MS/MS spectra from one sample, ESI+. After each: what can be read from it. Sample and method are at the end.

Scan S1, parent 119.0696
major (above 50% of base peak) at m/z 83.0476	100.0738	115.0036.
Tentative composition C5H11O3+. This scan alone may not settle the call. Observed at 33 s.

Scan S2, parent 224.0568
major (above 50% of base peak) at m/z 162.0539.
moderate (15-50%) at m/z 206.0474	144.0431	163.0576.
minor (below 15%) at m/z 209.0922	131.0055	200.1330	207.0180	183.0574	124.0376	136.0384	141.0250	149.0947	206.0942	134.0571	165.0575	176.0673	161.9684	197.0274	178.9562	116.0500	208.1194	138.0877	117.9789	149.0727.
Likely formula C10H9NO5 ([M+H]+, ion C10H10NO5+). This scan alone may not settle the call. Confidence 0.88. Observed at 35 s.
Peaks: m/z 116.0500 C8H6N+; m/z 136.0384 C7H6NO2+; m/z 144.0431 C9H6NO+; m/z 162.0539 C9H8NO2+
Chance of each structure for C10H9NO5 [M+H]+: 2,3-dihydro-3,5-dihydroxy-2-oxo-3-indoleacetic acid, O=C(O)CC1(O)C(=O)Nc2ccc(O)cc21 (29%); 3-(2-carboxyethanimidoyl)-2-hydroxybenzoic acid, N=C(CC(=O)O)c1cccc(C(=O)O)c1O (3%); not listed (68%)

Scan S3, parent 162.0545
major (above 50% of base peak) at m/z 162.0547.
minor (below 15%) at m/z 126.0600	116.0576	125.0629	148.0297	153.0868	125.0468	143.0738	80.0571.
Tentative composition C9H8NO2+. This scan alone may not settle the call. Observed at 35 s.

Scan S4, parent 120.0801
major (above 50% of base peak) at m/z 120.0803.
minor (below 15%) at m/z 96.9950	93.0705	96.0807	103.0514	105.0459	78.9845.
Composition C8H10N+; not identified further. This scan alone may not settle the call. Observed at 41 s.

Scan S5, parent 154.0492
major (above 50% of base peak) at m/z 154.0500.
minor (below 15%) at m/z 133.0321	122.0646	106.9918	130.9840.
Tentative composition C7H8NO3+. Observed at 48 s.

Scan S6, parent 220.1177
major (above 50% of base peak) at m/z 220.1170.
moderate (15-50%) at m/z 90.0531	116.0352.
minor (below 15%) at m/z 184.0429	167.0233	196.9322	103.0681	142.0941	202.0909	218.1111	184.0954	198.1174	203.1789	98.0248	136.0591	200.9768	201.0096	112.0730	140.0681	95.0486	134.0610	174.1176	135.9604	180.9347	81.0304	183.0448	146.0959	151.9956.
Composition C9H18NO5+; not identified further. Observed at 54 s.

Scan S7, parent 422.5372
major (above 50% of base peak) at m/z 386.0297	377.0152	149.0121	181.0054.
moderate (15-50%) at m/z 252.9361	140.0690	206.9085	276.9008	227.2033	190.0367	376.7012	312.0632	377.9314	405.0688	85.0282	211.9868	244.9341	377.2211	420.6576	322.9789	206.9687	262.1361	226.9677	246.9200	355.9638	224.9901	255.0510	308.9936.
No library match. No formula scored well. Small ions: 85.0282 C4H5O2+. Observed at 78 s.

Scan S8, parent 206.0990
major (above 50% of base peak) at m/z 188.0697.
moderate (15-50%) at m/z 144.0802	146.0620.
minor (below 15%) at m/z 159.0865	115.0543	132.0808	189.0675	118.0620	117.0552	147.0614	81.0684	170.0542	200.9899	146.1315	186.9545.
[M+H]+ of C11H12N2O2; best candidate, uncertain: Tryptophan, NC(Cc1c[nH]c2ccccc12)C(=O)O. What was isolated is the M+1 isotope of that ion. Confidence 0.66. Observed at 105 s.

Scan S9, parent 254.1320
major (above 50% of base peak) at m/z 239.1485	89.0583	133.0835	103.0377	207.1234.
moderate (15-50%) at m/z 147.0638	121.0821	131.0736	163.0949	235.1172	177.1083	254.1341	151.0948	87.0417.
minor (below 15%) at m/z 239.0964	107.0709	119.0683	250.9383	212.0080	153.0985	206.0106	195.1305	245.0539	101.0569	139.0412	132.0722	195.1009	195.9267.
Likely magnesium adduct ion: MgC8H21N3O3Na+. Confidence 0.52. Observed at 116 s.

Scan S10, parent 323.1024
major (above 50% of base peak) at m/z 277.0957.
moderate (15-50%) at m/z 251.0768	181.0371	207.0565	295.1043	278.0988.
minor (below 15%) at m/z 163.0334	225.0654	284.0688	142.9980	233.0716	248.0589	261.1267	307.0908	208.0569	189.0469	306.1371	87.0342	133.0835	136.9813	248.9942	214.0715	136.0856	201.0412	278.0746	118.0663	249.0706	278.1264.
Tentative composition C18H15N2O4+. Confidence 0.61. Observed at 116 s.
Peaks: m/z 181.0371 C8H7NO4+•; m/z 225.0654 C13H9N2O2+; m/z 277.0957 C17H13N2O2+

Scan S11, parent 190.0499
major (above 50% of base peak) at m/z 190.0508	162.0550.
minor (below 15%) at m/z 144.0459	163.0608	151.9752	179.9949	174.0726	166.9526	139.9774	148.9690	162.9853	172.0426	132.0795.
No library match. Tentative formulas, best first: C10H8NO3+ 0.60. The first would be C10H7NO3 as [M+H]+. Precursor loses CO to 162.0550. Observed at 120 s.

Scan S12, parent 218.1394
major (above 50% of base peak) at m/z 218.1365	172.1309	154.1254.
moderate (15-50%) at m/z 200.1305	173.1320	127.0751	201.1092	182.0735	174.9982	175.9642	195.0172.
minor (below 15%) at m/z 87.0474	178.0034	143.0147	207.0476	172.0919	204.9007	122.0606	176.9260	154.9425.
Composition C10H20NO4+; not identified further. Observed at 121 s.

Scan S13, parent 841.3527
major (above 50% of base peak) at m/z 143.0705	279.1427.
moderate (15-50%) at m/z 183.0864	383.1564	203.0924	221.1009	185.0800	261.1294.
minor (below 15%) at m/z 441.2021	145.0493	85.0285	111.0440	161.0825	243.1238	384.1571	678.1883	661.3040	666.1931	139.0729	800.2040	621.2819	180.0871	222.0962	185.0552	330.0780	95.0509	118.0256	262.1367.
Likely formula C33H60O24 ([M+H]+, ion C33H61O24+). This scan alone may not settle the call. Confidence 0.72. Observed at 123 s.
Peaks: m/z 85.0285 C4H5O2+; m/z 111.0440 C6H7O2+; m/z 143.0705 C7H11O3+; m/z 145.0493 C6H9O4+; m/z 183.0864 C6H15O6+; m/z 185.0800 C9H13O4+; m/z 221.1009 C9H17O6+; m/z 279.1427 C12H23O7+; m/z 441.2021 C29H29O4+; m/z 661.3040 C31H49O15+

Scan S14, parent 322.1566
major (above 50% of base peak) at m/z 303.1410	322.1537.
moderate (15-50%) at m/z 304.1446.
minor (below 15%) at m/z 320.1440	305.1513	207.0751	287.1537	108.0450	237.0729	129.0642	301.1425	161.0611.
Tentative composition C19H20N3O2+. This scan alone may not settle the call. Observed at 126 s.

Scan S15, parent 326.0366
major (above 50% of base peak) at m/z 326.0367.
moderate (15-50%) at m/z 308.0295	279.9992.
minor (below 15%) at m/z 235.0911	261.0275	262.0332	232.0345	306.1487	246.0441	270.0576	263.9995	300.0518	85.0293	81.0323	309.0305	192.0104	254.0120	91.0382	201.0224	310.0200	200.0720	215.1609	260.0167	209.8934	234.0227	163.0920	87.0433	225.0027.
Tentative composition C11H12N5O3S2+. This scan alone may not settle the call. Observed at 128 s.

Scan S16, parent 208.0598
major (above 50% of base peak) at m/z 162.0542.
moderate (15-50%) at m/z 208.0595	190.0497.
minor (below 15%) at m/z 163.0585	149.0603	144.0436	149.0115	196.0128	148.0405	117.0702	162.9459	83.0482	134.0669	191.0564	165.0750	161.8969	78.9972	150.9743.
Likely formula C10H9NO4 ([M+H]+, ion C10H10NO4+). This scan alone may not settle the call. Confidence 0.82. Observed at 129 s.
Peaks: m/z 144.0436 C9H6NO+; m/z 162.0542 C9H8NO2+; m/z 190.0497 C10H8NO3+; m/z 208.0595 precursor

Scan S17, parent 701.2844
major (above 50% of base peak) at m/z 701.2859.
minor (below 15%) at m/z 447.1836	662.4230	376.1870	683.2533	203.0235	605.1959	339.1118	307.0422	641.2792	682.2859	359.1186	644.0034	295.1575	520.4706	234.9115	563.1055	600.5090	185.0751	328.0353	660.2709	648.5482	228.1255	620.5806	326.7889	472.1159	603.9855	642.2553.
Tentative composition C27H50NaO19+. Another ion of the same compound would help confirm this. Observed at 132 s.

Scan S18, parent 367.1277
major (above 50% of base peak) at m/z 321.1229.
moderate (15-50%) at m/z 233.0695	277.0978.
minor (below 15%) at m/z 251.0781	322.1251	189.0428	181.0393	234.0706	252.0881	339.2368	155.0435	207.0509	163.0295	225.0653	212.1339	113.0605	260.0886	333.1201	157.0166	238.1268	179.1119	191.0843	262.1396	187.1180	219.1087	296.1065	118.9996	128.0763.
Likely formula C20H18N2O5 ([M+H]+, ion C20H19N2O5+). This scan alone may not settle the call. Confidence 0.74. Observed at 132 s.
Peaks: m/z 155.0435 C6H7N2O3+; m/z 191.0843 C15H11+; m/z 225.0653 C13H9N2O2+; m/z 233.0695 C15H9N2O+; m/z 251.0781 C12H13NO5+•; m/z 321.1229 C19H17N2O3+

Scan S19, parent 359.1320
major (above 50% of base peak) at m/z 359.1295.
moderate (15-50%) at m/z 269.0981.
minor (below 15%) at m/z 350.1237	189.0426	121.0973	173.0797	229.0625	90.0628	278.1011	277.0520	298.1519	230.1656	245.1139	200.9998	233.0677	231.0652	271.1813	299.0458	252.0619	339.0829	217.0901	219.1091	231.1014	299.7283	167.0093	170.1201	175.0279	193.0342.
Tentatively NCC(=O)NC(Cc1ccccc1)C(=O)NCC(=O)NCC(=O)O or a related isomer (C15H20N4O5, [M+Na]+). Another ion of the same compound would help confirm this. Confidence 0.52. Observed at 132 s.
Peaks: m/z 193.0342 C7H5N4O3+; m/z 217.0901 C5H14N4NaO4+; m/z 245.1139 C13H18NaO3+; m/z 269.0981 C12H14N4NaO2+; m/z 277.0520 C9H10N4NaO5+; m/z 278.1011 C14H16NO5+; m/z 359.1295 precursor

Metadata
Sample origin: Homo sapiens
Instrument: maXis
Study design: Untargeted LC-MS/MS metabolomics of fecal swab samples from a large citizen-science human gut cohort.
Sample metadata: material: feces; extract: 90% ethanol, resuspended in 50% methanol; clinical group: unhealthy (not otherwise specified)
Study: AmericanGut3K dataset
Keywords: Fecal
